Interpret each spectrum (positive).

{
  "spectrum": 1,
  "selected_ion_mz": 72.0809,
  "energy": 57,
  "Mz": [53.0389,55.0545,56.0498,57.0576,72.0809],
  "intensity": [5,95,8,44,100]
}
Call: Ion C4H10N+, likely [M+H]+ of C4H9N; structure open. Confidence 0.91. tR 6.2 min.
Ranked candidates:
Pyrrolidine, C1CCNC1 as [M+H]+, p=0.42
1-amino-2-methylpropan-2-ol, CC(C)(O)CN as [M+H-H2O]+, p=0.05
none of these, p=0.53
Peak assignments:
m/z 72.0809 C4H10N+ precursor
m/z 56.0498 C3H6N+
m/z 55.0545 C4H7+

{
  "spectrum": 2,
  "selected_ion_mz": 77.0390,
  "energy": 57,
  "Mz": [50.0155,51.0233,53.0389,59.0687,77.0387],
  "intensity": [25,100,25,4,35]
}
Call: Tentatively Phenol, Oc1ccccc1 (C6H6O, [M+H-H2O]+). Confidence 0.66. tR 6.3 min.
Ranked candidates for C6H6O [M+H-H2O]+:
Phenol, Oc1ccccc1, p=0.66
none of these, p=0.34
Peak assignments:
m/z 77.0387 C6H5+ precursor
m/z 51.0233 C4H3+
m/z 50.0155 C4H2+•

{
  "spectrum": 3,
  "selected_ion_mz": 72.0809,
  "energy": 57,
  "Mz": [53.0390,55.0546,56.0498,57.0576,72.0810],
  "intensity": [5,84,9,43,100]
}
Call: Ion C4H10N+, likely [M+H]+ of C4H9N; structure open. Confidence 0.91. tR 6.3 min.
Ranked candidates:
Pyrrolidine, C1CCNC1 as [M+H]+, p=0.42
1-amino-2-methylpropan-2-ol, CC(C)(O)CN as [M+H-H2O]+, p=0.05
none of these, p=0.53
Peak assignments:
m/z 72.0810 C4H10N+ precursor
m/z 56.0498 C3H6N+
m/z 55.0546 C4H7+

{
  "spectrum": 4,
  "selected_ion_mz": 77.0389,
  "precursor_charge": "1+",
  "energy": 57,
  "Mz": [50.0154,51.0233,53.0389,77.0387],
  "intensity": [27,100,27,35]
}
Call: Composition C6H5+; not identified further. May be an in-source fragment. Confidence 0.91. tR 6.4 min.
Peak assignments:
m/z 77.0387 C6H5+ precursor
m/z 51.0233 C4H3+
m/z 50.0154 C4H2+•

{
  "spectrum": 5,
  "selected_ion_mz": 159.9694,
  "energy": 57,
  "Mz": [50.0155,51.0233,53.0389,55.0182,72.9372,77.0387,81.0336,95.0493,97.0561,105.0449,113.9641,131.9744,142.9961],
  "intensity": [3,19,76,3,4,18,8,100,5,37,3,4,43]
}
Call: No confident formula. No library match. tR 6.4 min.

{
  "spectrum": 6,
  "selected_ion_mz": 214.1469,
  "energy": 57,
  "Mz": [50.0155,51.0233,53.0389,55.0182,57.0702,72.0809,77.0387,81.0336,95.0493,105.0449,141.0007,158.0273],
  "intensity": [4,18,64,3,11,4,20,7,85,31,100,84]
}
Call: No confident formula. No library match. The spectrum may be mixed. tR 6.4 min.

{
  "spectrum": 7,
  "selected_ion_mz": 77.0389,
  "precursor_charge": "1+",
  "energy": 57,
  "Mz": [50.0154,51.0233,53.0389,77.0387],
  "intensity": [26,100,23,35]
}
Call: Composition C6H5+; not identified further. May be an in-source fragment. Confidence 0.91. tR 6.5 min.
Peak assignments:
m/z 77.0387 C6H5+ precursor
m/z 51.0233 C4H3+
m/z 50.0154 C4H2+•

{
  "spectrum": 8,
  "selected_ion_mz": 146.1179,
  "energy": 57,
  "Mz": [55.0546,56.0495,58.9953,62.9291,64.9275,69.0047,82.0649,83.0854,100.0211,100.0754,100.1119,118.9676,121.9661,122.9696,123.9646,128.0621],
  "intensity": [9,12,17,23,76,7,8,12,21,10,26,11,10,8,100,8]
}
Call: Composition C7H16NO2+; not identified further. Much of the strong signal is not assigned to this ion. The spectrum may be mixed. tR 6.5 min.

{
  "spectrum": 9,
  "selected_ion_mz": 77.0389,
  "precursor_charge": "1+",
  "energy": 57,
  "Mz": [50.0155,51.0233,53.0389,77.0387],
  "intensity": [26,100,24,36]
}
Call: Composition C6H5+; not identified further. May be an in-source fragment. Confidence 0.91. tR 6.5 min.
Peak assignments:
m/z 77.0387 C6H5+ precursor
m/z 51.0233 C4H3+
m/z 50.0155 C4H2+•

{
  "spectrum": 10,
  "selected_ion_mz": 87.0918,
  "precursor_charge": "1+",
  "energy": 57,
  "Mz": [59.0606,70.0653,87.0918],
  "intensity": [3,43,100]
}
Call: Tentatively Piperazine, C1CNCCN1 (C4H10N2, [M+H]+). Confidence 0.69. tR 6.5 min.
Ranked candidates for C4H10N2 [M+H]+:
Piperazine, C1CNCCN1, p=0.69
pyrrolidin-3-amine, NC1CCNC1, p=0.04
none of these, p=0.27
Peak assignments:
m/z 87.0918 C4H11N2+ precursor
m/z 70.0653 C4H8N+
m/z 59.0606 C2H7N2+

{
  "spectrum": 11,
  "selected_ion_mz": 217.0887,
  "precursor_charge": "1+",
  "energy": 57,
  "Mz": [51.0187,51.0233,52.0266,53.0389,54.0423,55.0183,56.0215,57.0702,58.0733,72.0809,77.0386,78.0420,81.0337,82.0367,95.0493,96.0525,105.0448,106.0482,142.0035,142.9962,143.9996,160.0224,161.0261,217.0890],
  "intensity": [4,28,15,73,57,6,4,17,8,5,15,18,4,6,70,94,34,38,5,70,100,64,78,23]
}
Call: Likely magnesium adduct ion: MgC4H16N3O4Na+. Confidence 0.55. tR 6.6 min.

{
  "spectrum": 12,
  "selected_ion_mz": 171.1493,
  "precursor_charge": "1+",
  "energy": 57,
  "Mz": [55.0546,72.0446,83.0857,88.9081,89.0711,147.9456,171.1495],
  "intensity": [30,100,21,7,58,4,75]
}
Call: Tentatively 3-Cyclohexyl-1,1-dimethylurea, CN(C)C(=O)NC1CCCCC1 (C9H18N2O, [M+H]+). Confidence 0.59. tR 6.6 min.
Ranked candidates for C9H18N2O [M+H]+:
3-Cyclohexyl-1,1-dimethylurea, CN(C)C(=O)NC1CCCCC1, p=0.59
none of these, p=0.41
Peak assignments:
m/z 171.1495 C9H19N2O+ precursor
m/z 89.0711 C3H9N2O+
m/z 83.0857 C6H11+
m/z 72.0446 C3H6NO+
m/z 55.0546 C4H7+

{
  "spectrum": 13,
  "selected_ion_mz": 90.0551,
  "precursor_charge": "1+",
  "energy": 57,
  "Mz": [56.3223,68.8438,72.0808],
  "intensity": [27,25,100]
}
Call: Composition C3H8NO2+; not identified further. A better scan would help confirm this. Much of the strong signal is not assigned to this ion. tR 6.6 min.

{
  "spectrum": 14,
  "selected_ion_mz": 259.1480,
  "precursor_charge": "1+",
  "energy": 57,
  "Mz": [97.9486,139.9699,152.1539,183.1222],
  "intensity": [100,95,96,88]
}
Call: Likely inorganic or metal-containing ion. A better scan would help confirm this. Confidence 0.78. tR 6.6 min.

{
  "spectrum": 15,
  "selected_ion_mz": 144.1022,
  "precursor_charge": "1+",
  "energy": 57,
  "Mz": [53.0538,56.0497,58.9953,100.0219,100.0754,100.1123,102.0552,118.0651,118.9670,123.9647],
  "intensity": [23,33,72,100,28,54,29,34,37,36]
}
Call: Best ion formula, uncertain: C7H14NO2+. Much of the strong signal is not assigned to this ion. tR 6.6 min.

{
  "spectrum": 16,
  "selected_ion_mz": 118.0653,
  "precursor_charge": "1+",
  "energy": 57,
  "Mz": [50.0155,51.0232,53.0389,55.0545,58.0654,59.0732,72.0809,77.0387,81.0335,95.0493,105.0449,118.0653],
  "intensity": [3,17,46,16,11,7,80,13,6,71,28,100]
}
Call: Composition C8H8N+; not identified further. tR 6.6 min.

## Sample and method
Species named by the depositors: Eggerthella lenta
MS platform: Thermo Q Exactive HF hybrid Orbitrap
This injection: time: 56; time point: TP4; material: Bacterial culture supernatant; strain: 2243; chromatography: HILIC; ACQUITY UPLC BEH Amide (150 x 2.1mm,1.7um); sample: HR_2243_TP4i_3
Data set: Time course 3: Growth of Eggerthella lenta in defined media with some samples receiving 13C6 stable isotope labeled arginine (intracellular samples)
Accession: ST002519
